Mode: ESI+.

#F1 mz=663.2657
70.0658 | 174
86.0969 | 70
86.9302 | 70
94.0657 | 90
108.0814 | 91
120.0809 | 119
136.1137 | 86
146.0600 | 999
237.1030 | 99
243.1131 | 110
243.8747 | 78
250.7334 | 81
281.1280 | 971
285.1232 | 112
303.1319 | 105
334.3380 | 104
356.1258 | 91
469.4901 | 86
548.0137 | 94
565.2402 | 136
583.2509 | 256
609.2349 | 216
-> Neutral losses: 3 H2O to 609.2349. Low-mass fragments fit 146.0600 C9H8NO+, 120.0809 C8H10N+, 108.0814 C7H10N+, 94.0657 C6H8N+, 86.0969 C5H12N+, 70.0658 C4H8N+. Possible markers: 70.0658 (proline immonium). No formula scored well. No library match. CE 27.5.

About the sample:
Source given for the study: Marchantia polymorpha
Mass spectrometer: Q Exactive
Title: Reference metabolome of Marchantia polymorpha, several tissues, redundant spectra removed
